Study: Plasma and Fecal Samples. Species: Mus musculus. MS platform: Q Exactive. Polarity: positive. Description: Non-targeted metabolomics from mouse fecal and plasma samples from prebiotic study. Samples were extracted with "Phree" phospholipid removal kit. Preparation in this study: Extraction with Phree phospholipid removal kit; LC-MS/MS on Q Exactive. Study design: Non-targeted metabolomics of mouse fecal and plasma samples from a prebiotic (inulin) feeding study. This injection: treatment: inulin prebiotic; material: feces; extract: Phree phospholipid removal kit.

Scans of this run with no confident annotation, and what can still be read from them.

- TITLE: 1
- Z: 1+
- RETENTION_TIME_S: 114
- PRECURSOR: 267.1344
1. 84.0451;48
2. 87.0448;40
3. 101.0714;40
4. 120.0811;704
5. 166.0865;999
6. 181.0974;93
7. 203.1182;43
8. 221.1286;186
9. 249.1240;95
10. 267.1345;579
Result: [M+H]+ of C13H18N2O4; probably H-Thr-Phe-OH, CC(O)C(N)C(=O)NC(Cc1ccccc1)C(=O)O or a near isomer. Confidence 0.85.
Candidates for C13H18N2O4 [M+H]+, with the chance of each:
- H-Thr-Phe-OH, CC(O)C(N)C(=O)NC(Cc1ccccc1)C(=O)O 0.85
- something else 0.15
Peak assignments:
- 267.1345 C13H19N2O4+ precursor
- 249.1240 C13H17N2O3+ (H2O lost)
- 221.1286 C12H17N2O2+ (CH2O2 lost)
- 203.1182 C12H15N2O+ (CH2O2 + H2O lost)
- 181.0974 C9H13N2O2+ (C4H6O2 lost)
- 166.0865 C9H12NO2+
- 120.0811 C8H10N+
- 84.0451 C4H6NO+

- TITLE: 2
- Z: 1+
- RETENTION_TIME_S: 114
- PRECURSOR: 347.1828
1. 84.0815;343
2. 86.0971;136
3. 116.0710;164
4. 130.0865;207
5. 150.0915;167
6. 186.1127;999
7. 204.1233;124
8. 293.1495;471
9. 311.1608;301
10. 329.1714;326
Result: C15H27N2O7+; most likely C15H26N2O7 as [M+H]+. No structure assigned. Confidence 0.74.
Peak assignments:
- 329.1714 C15H25N2O6+ (H2O lost)
- 311.1608 C15H23N2O5+ (2 H2O lost)
- 293.1495 C15H21N2O4+ (3 H2O lost)
- 204.1233 C9H18NO4+
- 186.1127 C9H16NO3+
- 150.0915 C9H12NO+
- 130.0865 C6H12NO2+
- 116.0710 C5H10NO2+
- 86.0971 C5H12N+
- 84.0815 C5H10N+

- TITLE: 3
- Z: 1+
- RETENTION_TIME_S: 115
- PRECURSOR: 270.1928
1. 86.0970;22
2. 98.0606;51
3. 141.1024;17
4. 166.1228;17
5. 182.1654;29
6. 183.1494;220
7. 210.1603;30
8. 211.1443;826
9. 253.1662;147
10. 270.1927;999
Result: [M+H]+ of C12H23N5O2; a weak lead is cyclo(L-Leu-Arg), CC(C)CC1NC(=O)C(CCCNC(=N)N)NC1=O or something close to it. Confidence 0.51.
Candidates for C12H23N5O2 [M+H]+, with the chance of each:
- cyclo(L-Leu-Arg), CC(C)CC1NC(=O)C(CCCNC(=N)N)NC1=O 0.36
- CCC(C)C1NC(=O)C(CCCNC(=N)N)NC1=O (in silico) 0.08
- something else 0.56
Peak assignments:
- 270.1927 C12H24N5O2+ precursor
- 253.1662 C12H21N4O2+ (NH3 lost)
- 211.1443 C11H19N2O2+ (CH5N3 lost)
- 183.1494 C10H19N2O+ (C2H5N3O lost)
- 98.0606 C5H8NO+

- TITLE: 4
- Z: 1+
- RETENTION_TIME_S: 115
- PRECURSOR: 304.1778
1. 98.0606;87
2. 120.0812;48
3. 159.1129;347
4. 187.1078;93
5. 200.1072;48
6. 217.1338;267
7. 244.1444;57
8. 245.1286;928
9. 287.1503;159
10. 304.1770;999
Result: Ion formula probably C15H22N5O2+. A better scan would help confirm this. Confidence 0.73.
Candidates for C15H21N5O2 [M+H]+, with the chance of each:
- N=C(N)NCCCC1NC(=O)C(Cc2ccccc2)NC1=O 0.47
- something else 0.53
Peak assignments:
- 304.1770 C15H22N5O2+ precursor
- 287.1503 C15H19N4O2+ (NH3 lost)
- 245.1286 C14H17N2O2+ (CH5N3 lost)
- 244.1444 C14H18N3O+ (CH4N2O lost)
- 217.1338 C13H17N2O+ (C2H5N3O lost)
- 200.1072 C13H14NO+
- 159.1129 C7H15N2O2+
- 120.0812 C8H10N+
- 98.0606 C5H8NO+

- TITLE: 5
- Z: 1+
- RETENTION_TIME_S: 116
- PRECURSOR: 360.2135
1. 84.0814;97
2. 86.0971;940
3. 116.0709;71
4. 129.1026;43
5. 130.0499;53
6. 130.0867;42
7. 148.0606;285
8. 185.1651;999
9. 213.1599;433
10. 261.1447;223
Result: [M+H]+ of C16H29N3O6; a weak lead is Ile-Val-Glu, CCC(C)C(N)C(=O)NC(C(=O)NC(CCC(=O)O)C(=O)O)C(C)C or something close to it. Likely class: Polypeptides. Confidence 0.51.
Candidates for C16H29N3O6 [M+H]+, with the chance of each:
- Leu-Val-Glu, CC(C)CC(N)C(=O)NC(C(=O)NC(CCC(=O)O)C(=O)O)C(C)C 0.18
- Ile-Val-Glu, CCC(C)C(N)C(=O)NC(C(=O)NC(CCC(=O)O)C(=O)O)C(C)C 0.09
- Val-Leu-Glu, CC(C)CC(NC(=O)C(N)C(C)C)C(=O)NC(CCC(=O)O)C(=O)O 0.04
- something else 0.69
Peak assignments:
- 261.1447 C11H21N2O5+ (C5H9NO lost)
- 213.1599 C11H21N2O2+
- 185.1651 C10H21N2O+
- 148.0606 C5H10NO4+
- 130.0867 C6H12NO2+
- 130.0499 C5H8NO3+
- 129.1026 C6H13N2O+
- 116.0709 C5H10NO2+
- 86.0971 C5H12N+
- 84.0814 C5H10N+

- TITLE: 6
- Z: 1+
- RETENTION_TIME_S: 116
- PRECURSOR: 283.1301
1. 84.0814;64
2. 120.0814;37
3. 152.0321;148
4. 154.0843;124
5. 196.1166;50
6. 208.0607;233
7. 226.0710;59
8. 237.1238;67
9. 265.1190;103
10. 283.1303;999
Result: Losses from the precursor: H2O to 265.1190, CH2O2 to 237.1238. Low-mass fragments fit 120.0814 C8H10N+, 84.0814 C5H10N+.

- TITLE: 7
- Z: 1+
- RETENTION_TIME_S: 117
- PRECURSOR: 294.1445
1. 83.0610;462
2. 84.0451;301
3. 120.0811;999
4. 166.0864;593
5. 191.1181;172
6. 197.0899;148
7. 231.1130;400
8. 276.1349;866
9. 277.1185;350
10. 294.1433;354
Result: [M+H]+ of C14H19N3O4; a weak lead is Gln-Phe, NC(=O)CCC(N)C(=O)NC(Cc1ccccc1)C(=O)O or something close to it. Likely class: Carboxylic acids and derivatives. Confidence 0.67.
Candidates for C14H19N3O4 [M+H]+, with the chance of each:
- Gln-Phe, NC(=O)CCC(N)C(=O)NC(Cc1ccccc1)C(=O)O 0.67
- something else 0.33
Peak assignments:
- 294.1433 C14H20N3O4+ precursor
- 277.1185 C14H17N2O4+ (NH3 lost)
- 276.1349 C14H18N3O3+ (H2O lost)
- 231.1130 C13H15N2O2+ (CH5NO2 lost)
- 191.1181 C11H15N2O+
- 166.0864 C9H12NO2+
- 120.0811 C8H10N+
- 84.0451 C4H6NO+
- 83.0610 C4H7N2+

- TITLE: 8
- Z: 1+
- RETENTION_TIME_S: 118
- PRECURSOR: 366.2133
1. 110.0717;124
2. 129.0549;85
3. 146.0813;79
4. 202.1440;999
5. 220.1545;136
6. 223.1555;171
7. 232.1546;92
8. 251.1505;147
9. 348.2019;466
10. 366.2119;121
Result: Candidate ion formulas, none certain: C16H32NO8+ 0.53. Under C16H32NO8+: fragment formulas: 348.2019 C16H30NO7+, 251.1505 C11H23O6+, 232.1546 C11H22NO4+, 223.1555 C10H23O5+, 220.1545 C10H22NO4+, 202.1440 C10H20NO3+, 146.0813 C6H12NO3+, 129.0549 C6H9O3+. Losses from the precursor: H2O to 348.2019, C6H10O4 to 220.1545.

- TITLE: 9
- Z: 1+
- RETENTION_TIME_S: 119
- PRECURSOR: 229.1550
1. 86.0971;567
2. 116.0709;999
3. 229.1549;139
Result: [M+H]+ of C11H20N2O3; a weak lead is H-Ile-Pro-OH, CCC(C)C(N)C(=O)N1CCCC1C(=O)O or something close to it. Likely class: Carboxylic acids and derivatives. Confidence 0.53.
Candidates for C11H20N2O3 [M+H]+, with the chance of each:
- H-Ile-Pro-OH, CCC(C)C(N)C(=O)N1CCCC1C(=O)O 0.43
- Leucylproline, CC(C)CC(N)C(=O)N1CCCC1C(=O)O 0.24
- something else 0.33
Peak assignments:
- 229.1549 C11H21N2O3+ precursor
- 116.0709 C5H10NO2+
- 86.0971 C5H12N+

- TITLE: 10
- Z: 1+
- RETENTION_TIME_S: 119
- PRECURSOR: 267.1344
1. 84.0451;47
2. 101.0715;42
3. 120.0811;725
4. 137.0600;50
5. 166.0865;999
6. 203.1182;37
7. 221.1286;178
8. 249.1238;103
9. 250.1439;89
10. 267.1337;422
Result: [M+H]+ of C13H18N2O4; probably H-Thr-Phe-OH, CC(O)C(N)C(=O)NC(Cc1ccccc1)C(=O)O or a near isomer. Confidence 0.85.
Candidates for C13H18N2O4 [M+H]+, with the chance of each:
- H-Thr-Phe-OH, CC(O)C(N)C(=O)NC(Cc1ccccc1)C(=O)O 0.85
- something else 0.15
Peak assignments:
- 267.1337 C13H19N2O4+ precursor
- 249.1238 C13H17N2O3+ (H2O lost)
- 221.1286 C12H17N2O2+ (CH2O2 lost)
- 166.0865 C9H12NO2+
- 137.0600 C8H9O2+
- 120.0811 C8H10N+
- 101.0715 C4H9N2O+
- 84.0451 C4H6NO+

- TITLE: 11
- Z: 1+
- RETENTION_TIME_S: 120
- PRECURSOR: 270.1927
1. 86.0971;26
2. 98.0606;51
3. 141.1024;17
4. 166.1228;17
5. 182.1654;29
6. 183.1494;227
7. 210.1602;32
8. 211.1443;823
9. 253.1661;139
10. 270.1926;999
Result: [M+H]+ of C12H23N5O2; a weak lead is cyclo(L-Leu-Arg), CC(C)CC1NC(=O)C(CCCNC(=N)N)NC1=O or something close to it. Likely class: Carboxylic acids and derivatives. Confidence 0.51.
Candidates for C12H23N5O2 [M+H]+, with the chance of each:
- cyclo(L-Leu-Arg), CC(C)CC1NC(=O)C(CCCNC(=N)N)NC1=O 0.36
- CCC(C)C1NC(=O)C(CCCNC(=N)N)NC1=O (in silico) 0.08
- something else 0.56
Peak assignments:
- 270.1926 C12H24N5O2+ precursor
- 253.1661 C12H21N4O2+ (NH3 lost)
- 211.1443 C11H19N2O2+ (CH5N3 lost)
- 183.1494 C10H19N2O+ (C2H5N3O lost)
- 98.0606 C5H8NO+

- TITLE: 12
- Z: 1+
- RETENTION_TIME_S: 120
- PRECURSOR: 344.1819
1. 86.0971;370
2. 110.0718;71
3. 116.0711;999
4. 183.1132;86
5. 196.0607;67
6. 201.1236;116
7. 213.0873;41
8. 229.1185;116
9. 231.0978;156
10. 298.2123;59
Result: [M+H]+ of C15H25N3O6; a weak lead is Leu-Asp-Pro, CC(C)CC(N)C(=O)NC(CC(=O)O)C(=O)N1CCCC1C(=O)O or something close to it. Likely class: Polypeptides. Confidence 0.52.
Candidates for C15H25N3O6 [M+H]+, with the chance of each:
- Ile-Asp-Pro, CCC(C)C(N)C(=O)NC(CC(=O)O)C(=O)N1CCCC1C(=O)O 0.18
- Leu-Asp-Pro, CC(C)CC(N)C(=O)NC(CC(=O)O)C(=O)N1CCCC1C(=O)O 0.17
- something else 0.65
Peak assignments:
- 231.0978 C9H15N2O5+
- 229.1185 C10H17N2O4+
- 213.0873 C9H13N2O4+
- 201.1236 C9H17N2O3+
- 196.0607 C9H10NO4+
- 183.1132 C9H15N2O2+
- 116.0711 C5H10NO2+
- 110.0718 C5H8N3+
- 86.0971 C5H12N+

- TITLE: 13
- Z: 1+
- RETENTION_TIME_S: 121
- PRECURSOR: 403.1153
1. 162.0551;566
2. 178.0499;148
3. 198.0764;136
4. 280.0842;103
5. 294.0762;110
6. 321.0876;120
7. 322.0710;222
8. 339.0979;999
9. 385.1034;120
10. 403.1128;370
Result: C19H19N2O8+; most likely C19H18N2O8 as [M+H]+. No structure assigned. Confidence 0.75.
Peak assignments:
- 403.1128 C19H19N2O8+ precursor
- 385.1034 C19H17N2O7+ (H2O lost)
- 339.0979 C18H15N2O5+ (CH2O2 + H2O lost)
- 322.0710 C18H12NO5+ (CH7NO3 lost)
- 321.0876 C18H13N2O4+ (CH6O4 lost)
- 294.0762 C17H12NO4+
- 280.0842 C16H12N2O3+•
- 198.0764 C9H12NO4+
- 178.0499 C9H8NO3+
- 162.0551 C9H8NO2+

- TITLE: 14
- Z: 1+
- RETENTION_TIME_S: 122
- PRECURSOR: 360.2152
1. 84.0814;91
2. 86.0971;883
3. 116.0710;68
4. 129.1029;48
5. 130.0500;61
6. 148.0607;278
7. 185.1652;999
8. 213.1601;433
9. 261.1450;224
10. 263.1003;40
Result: [M+H]+ of C16H29N3O6; a weak lead is Ile-Val-Glu, CCC(C)C(N)C(=O)NC(C(=O)NC(CCC(=O)O)C(=O)O)C(C)C or something close to it. Likely class: Polypeptides. Confidence 0.51.
Candidates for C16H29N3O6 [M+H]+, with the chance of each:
- Leu-Val-Glu, CC(C)CC(N)C(=O)NC(C(=O)NC(CCC(=O)O)C(=O)O)C(C)C 0.18
- Ile-Val-Glu, CCC(C)C(N)C(=O)NC(C(=O)NC(CCC(=O)O)C(=O)O)C(C)C 0.09
- Val-Leu-Glu, CC(C)CC(NC(=O)C(N)C(C)C)C(=O)NC(CCC(=O)O)C(=O)O 0.04
- something else 0.69
Peak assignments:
- 261.1450 C11H21N2O5+ (C5H9NO lost)
- 213.1601 C11H21N2O2+
- 185.1652 C10H21N2O+
- 148.0607 C5H10NO4+
- 130.0500 C5H8NO3+
- 129.1029 C6H13N2O+
- 116.0710 C5H10NO2+
- 86.0971 C5H12N+
- 84.0814 C5H10N+

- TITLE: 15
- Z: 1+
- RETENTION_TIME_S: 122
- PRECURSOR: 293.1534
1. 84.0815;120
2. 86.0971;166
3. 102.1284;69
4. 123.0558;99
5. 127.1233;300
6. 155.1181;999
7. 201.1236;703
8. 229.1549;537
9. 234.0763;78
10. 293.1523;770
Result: Candidate ion formulas, none certain: C12H25N2O4S+ 0.88. Top candidate: [M+H]+ of C12H24N2O4S. Under C12H25N2O4S+: assigned ions: 229.1549 C11H21N2O3+, 201.1236 C9H17N2O3+, 155.1181 C8H15N2O+, 127.1233 C7H15N2+, 123.0558 C6H7N2O+, 102.1284 C6H16N+, 86.0971 C5H12N+, 84.0815 C5H10N+.

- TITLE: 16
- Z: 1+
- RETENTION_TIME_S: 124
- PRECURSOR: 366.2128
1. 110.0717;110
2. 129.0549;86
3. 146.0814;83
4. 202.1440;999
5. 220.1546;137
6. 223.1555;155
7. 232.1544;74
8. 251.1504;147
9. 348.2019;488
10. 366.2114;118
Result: Candidate ion formulas, none certain: C16H32NO8+ 0.86. Under C16H32NO8+: assigned ions: 348.2019 C16H30NO7+, 251.1504 C11H23O6+, 232.1544 C11H22NO4+, 223.1555 C10H23O5+, 220.1546 C10H22NO4+, 202.1440 C10H20NO3+, 146.0814 C6H12NO3+, 129.0549 C6H9O3+. Losses from the precursor: H2O to 348.2019, C6H10O4 to 220.1546.

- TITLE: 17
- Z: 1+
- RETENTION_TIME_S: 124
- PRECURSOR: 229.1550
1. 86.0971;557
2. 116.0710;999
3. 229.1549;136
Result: [M+H]+ of C11H20N2O3; a weak lead is H-Ile-Pro-OH, CCC(C)C(N)C(=O)N1CCCC1C(=O)O or something close to it. Confidence 0.53.
Candidates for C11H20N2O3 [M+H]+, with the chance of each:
- H-Ile-Pro-OH, CCC(C)C(N)C(=O)N1CCCC1C(=O)O 0.43
- Leucylproline, CC(C)CC(N)C(=O)N1CCCC1C(=O)O 0.24
- something else 0.33
Peak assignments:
- 229.1549 C11H21N2O3+ precursor
- 116.0710 C5H10NO2+
- 86.0971 C5H12N+

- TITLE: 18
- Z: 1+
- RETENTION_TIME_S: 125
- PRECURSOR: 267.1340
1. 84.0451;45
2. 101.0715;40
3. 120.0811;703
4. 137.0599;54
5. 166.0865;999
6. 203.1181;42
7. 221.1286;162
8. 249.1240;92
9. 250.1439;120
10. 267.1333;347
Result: [M+H]+ of C13H18N2O4; probably H-Thr-Phe-OH, CC(O)C(N)C(=O)NC(Cc1ccccc1)C(=O)O or a near isomer. Likely class: Carboxylic acids and derivatives. Confidence 0.85.
Candidates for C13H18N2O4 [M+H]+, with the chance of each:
- H-Thr-Phe-OH, CC(O)C(N)C(=O)NC(Cc1ccccc1)C(=O)O 0.85
- something else 0.15
Peak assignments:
- 267.1333 C13H19N2O4+ precursor
- 249.1240 C13H17N2O3+ (H2O lost)
- 221.1286 C12H17N2O2+ (CH2O2 lost)
- 203.1181 C12H15N2O+ (CH2O2 + H2O lost)
- 166.0865 C9H12NO2+
- 137.0599 C8H9O2+
- 120.0811 C8H10N+
- 84.0451 C4H6NO+

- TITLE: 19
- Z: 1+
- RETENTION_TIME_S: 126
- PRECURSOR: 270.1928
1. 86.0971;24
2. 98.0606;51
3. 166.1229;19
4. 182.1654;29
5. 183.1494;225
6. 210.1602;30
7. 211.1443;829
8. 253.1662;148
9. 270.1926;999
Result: [M+H]+ of C12H23N5O2; a weak lead is cyclo(L-Leu-Arg), CC(C)CC1NC(=O)C(CCCNC(=N)N)NC1=O or something close to it. Likely class: Carboxylic acids and derivatives. Confidence 0.51.
Candidates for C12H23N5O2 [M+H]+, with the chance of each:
- cyclo(L-Leu-Arg), CC(C)CC1NC(=O)C(CCCNC(=N)N)NC1=O 0.36
- CCC(C)C1NC(=O)C(CCCNC(=N)N)NC1=O (in silico) 0.08
- something else 0.56
Peak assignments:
- 270.1926 C12H24N5O2+ precursor
- 253.1662 C12H21N4O2+ (NH3 lost)
- 211.1443 C11H19N2O2+ (CH5N3 lost)
- 183.1494 C10H19N2O+ (C2H5N3O lost)
- 98.0606 C5H8NO+

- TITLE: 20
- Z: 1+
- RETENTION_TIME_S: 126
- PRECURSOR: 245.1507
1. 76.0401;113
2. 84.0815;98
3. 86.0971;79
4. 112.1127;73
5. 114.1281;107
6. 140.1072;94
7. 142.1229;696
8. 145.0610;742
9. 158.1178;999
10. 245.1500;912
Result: C11H21N2O4+; most likely C11H20N2O4 as [M+H]+. No structure assigned. Likely class: Carboxylic acids and derivatives. Confidence 0.89.
Peak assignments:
- 245.1500 C11H21N2O4+ precursor
- 158.1178 C8H16NO2+ (C3H5NO2 lost)
- 145.0610 C5H9N2O3+
- 142.1229 C8H16NO+
- 140.1072 C8H14NO+
- 114.1281 C7H16N+
- 112.1127 C7H14N+
- 86.0971 C5H12N+
- 84.0815 C5H10N+
- 76.0401 C2H6NO2+

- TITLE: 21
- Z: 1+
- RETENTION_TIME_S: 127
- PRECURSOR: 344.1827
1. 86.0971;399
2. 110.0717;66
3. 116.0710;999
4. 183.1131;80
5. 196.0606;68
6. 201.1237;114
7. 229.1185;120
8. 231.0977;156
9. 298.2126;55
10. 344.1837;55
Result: [M+H]+ of C15H25N3O6; a weak lead is Leu-Asp-Pro, CC(C)CC(N)C(=O)NC(CC(=O)O)C(=O)N1CCCC1C(=O)O or something close to it. Likely class: Polypeptides. Confidence 0.52.
Candidates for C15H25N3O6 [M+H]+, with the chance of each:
- Ile-Asp-Pro, CCC(C)C(N)C(=O)NC(CC(=O)O)C(=O)N1CCCC1C(=O)O 0.18
- Leu-Asp-Pro, CC(C)CC(N)C(=O)NC(CC(=O)O)C(=O)N1CCCC1C(=O)O 0.17
- something else 0.65
Peak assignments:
- 344.1837 C15H26N3O6+ precursor
- 231.0977 C9H15N2O5+
- 229.1185 C10H17N2O4+
- 201.1237 C9H17N2O3+
- 196.0606 C9H10NO4+
- 183.1131 C9H15N2O2+
- 116.0710 C5H10NO2+
- 110.0717 C5H8N3+
- 86.0971 C5H12N+

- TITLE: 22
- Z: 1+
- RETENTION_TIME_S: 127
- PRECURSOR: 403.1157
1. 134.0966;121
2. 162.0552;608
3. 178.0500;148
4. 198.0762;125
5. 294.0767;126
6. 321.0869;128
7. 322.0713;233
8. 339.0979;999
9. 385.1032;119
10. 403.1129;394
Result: C19H19N2O8+; most likely C19H18N2O8 as [M+H]+. No structure assigned. Confidence 0.75.
Peak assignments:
- 403.1129 C19H19N2O8+ precursor
- 385.1032 C19H17N2O7+ (H2O lost)
- 339.0979 C18H15N2O5+ (CH2O2 + H2O lost)
- 322.0713 C18H12NO5+ (CH7NO3 lost)
- 321.0869 C18H13N2O4+ (CH6O4 lost)
- 294.0767 C17H12NO4+
- 198.0762 C9H12NO4+
- 178.0500 C9H8NO3+
- 162.0552 C9H8NO2+
- 134.0966 C9H12N+

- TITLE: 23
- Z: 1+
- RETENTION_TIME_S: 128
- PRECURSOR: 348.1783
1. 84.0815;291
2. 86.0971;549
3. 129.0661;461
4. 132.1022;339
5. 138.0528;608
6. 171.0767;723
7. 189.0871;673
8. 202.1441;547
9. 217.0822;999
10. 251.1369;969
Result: C14H26N3O7+; most likely C14H25N3O7 as [M+H]+. No structure assigned. A better scan would help confirm this. Confidence 0.75.
Peak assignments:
- 217.0822 C8H13N2O5+
- 202.1441 C10H20NO3+
- 189.0871 C7H13N2O4+
- 171.0767 C7H11N2O3+
- 132.1022 C6H14NO2+
- 129.0661 C5H9N2O2+
- 86.0971 C5H12N+
- 84.0815 C5H10N+

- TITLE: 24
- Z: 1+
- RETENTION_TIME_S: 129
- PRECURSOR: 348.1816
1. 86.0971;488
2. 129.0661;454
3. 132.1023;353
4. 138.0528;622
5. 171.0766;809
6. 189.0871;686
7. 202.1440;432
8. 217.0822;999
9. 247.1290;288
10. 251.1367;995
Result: Low-mass fragments fit 171.0766 C7H11N2O3+, 132.1023 C6H14NO2+, 129.0661 C5H9N2O2+, 86.0971 C5H12N+.

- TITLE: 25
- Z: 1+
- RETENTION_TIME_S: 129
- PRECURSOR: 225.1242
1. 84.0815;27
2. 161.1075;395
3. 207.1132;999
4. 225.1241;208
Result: C11H17N2O3+; most likely C11H16N2O3 as [M+H]+. No structure assigned. A better scan would help confirm this. Confidence 0.78.
Peak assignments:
- 225.1241 C11H17N2O3+ precursor
- 207.1132 C11H15N2O2+ (H2O lost)
- 161.1075 C10H13N2+ (CH2O2 + H2O lost)

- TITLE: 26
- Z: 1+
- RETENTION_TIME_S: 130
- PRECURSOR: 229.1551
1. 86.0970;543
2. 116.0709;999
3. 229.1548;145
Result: [M+H]+ of C11H20N2O3; a weak lead is H-Ile-Pro-OH, CCC(C)C(N)C(=O)N1CCCC1C(=O)O or something close to it. Confidence 0.53.
Candidates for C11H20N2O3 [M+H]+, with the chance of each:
- H-Ile-Pro-OH, CCC(C)C(N)C(=O)N1CCCC1C(=O)O 0.43
- Leucylproline, CC(C)CC(N)C(=O)N1CCCC1C(=O)O 0.23
- something else 0.34
Peak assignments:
- 229.1548 C11H21N2O3+ precursor
- 116.0709 C5H10NO2+
- 86.0970 C5H12N+

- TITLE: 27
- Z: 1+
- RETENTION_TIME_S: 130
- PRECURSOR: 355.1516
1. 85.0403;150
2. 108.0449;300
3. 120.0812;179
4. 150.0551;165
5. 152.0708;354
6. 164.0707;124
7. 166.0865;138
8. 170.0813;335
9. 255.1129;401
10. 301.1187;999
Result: C16H23N2O7+; most likely C16H22N2O7 as [M+H]+. No structure assigned. Confidence 0.78.
Peak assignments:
- 301.1187 C16H17N2O4+ (3 H2O lost)
- 255.1129 C15H15N2O2+
- 170.0813 C8H12NO3+
- 166.0865 C9H12NO2+
- 164.0707 C9H10NO2+
- 152.0708 C8H10NO2+
- 150.0551 C8H8NO2+
- 120.0812 C8H10N+
- 108.0449 C6H6NO+
- 85.0403 C3H5N2O+

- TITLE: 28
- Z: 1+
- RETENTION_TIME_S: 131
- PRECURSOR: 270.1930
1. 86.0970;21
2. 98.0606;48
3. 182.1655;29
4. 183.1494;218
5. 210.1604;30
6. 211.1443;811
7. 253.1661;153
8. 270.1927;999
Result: [M+H]+ of C12H23N5O2; a weak lead is cyclo(L-Leu-Arg), CC(C)CC1NC(=O)C(CCCNC(=N)N)NC1=O or something close to it. Confidence 0.51.
Candidates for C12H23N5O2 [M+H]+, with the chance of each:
- cyclo(L-Leu-Arg), CC(C)CC1NC(=O)C(CCCNC(=N)N)NC1=O 0.36
- CCC(C)C1NC(=O)C(CCCNC(=N)N)NC1=O (in silico) 0.08
- something else 0.56
Peak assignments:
- 270.1927 C12H24N5O2+ precursor
- 253.1661 C12H21N4O2+ (NH3 lost)
- 211.1443 C11H19N2O2+ (CH5N3 lost)
- 183.1494 C10H19N2O+ (C2H5N3O lost)
- 98.0606 C5H8NO+

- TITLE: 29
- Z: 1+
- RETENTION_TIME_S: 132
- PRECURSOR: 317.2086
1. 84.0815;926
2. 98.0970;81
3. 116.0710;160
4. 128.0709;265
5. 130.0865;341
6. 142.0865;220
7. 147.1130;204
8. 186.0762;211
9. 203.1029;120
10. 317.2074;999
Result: C15H29N2O5+; most likely C15H28N2O5 as [M+H]+. No structure assigned. Confidence 0.83.
Peak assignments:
- 317.2074 C15H29N2O5+ precursor
- 203.1029 C8H15N2O4+
- 186.0762 C8H12NO4+
- 147.1130 C6H15N2O2+
- 142.0865 C7H12NO2+
- 130.0865 C6H12NO2+
- 128.0709 C6H10NO2+
- 116.0710 C5H10NO2+
- 98.0970 C6H12N+
- 84.0815 C5H10N+

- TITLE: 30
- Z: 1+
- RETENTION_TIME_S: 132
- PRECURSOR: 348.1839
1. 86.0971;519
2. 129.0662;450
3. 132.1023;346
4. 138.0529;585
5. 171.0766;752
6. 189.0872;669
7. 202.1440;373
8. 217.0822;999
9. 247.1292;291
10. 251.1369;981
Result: Low-mass fragments fit 132.1023 C6H14NO2+, 129.0662 C5H9N2O2+, 86.0971 C5H12N+.

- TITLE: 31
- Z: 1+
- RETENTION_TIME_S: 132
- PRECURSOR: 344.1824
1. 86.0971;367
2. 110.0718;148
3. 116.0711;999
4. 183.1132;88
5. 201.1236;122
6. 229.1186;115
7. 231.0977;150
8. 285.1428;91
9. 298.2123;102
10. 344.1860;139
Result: [M+H]+ of C15H25N3O6; a weak lead is Leu-Asp-Pro, CC(C)CC(N)C(=O)NC(CC(=O)O)C(=O)N1CCCC1C(=O)O or something close to it. Confidence 0.52.
Candidates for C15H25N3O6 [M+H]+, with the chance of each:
- Ile-Asp-Pro, CCC(C)C(N)C(=O)NC(CC(=O)O)C(=O)N1CCCC1C(=O)O 0.18
- Leu-Asp-Pro, CC(C)CC(N)C(=O)NC(CC(=O)O)C(=O)N1CCCC1C(=O)O 0.17
- something else 0.65
Peak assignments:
- 344.1860 C15H26N3O6+ precursor
- 231.0977 C9H15N2O5+
- 229.1186 C10H17N2O4+
- 201.1236 C9H17N2O3+
- 183.1132 C9H15N2O2+
- 116.0711 C5H10NO2+
- 110.0718 C5H8N3+
- 86.0971 C5H12N+

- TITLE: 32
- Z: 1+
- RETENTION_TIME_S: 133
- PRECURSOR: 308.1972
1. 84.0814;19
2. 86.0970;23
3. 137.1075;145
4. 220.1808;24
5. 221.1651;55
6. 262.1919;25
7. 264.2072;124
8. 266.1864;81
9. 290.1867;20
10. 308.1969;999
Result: C16H26N3O3+; most likely C16H25N3O3 as [M+H]+. No structure assigned. Likely class: Carboxylic acids and derivatives. A better scan would help confirm this. Confidence 0.87.
Candidates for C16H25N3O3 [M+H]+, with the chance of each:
- CC(=O)NC(CCCCNCCCc1cccnc1)C(=O)O (in silico) 0.13
- CC(=O)NC(CCCCN=c1cc(C)n(C)c(C)c1)C(=O)O (in silico) 0.03
- something else 0.84
Peak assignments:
- 308.1969 C16H26N3O3+ precursor
- 290.1867 C16H24N3O2+ (H2O lost)
- 266.1864 C14H24N3O2+ (C2H2O lost)
- 264.2072 C15H26N3O+ (CO2 lost)
- 262.1919 C15H24N3O+ (CH2O2 lost)
- 221.1651 C13H21N2O+ (C3H5NO2 lost)
- 220.1808 C13H22N3+ (C3H4O3 lost)
- 137.1075 C8H13N2+
- 86.0970 C5H12N+
- 84.0814 C5H10N+

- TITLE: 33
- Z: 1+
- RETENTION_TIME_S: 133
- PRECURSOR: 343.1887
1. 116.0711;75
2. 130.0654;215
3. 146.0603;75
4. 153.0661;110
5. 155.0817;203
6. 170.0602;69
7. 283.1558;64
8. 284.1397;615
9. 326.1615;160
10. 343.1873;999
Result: Ion formula probably C17H23N6O2+. Confidence 0.71.
Candidates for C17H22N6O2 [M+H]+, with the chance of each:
- NC(N)=NCCCC1NC(=O)C(Cc2c[nH]c3ccccc23)NC1=O 0.18
- something else 0.82
Peak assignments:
- 343.1873 C17H23N6O2+ precursor
- 326.1615 C17H20N5O2+ (NH3 lost)
- 284.1397 C16H18N3O2+ (CH5N3 lost)
- 283.1558 C16H19N4O+ (CH4N2O lost)
- 170.0602 C11H8NO+
- 155.0817 C7H11N2O2+
- 153.0661 C7H9N2O2+
- 146.0603 C9H8NO+
- 130.0654 C9H8N+
- 116.0711 C5H10NO2+

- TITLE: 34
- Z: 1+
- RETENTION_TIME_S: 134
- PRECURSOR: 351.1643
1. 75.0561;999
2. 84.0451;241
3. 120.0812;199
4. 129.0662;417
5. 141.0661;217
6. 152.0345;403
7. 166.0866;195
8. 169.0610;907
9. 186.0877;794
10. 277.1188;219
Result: Candidate ion formulas, none certain: C14H24N4NaO5+ 0.08. Low-mass fragments fit 169.0610 C7H9N2O3+, 141.0661 C6H9N2O2+, 129.0662 C5H9N2O2+, 120.0812 C8H10N+, 84.0451 C4H6NO+, 75.0561 C2H7N2O+.
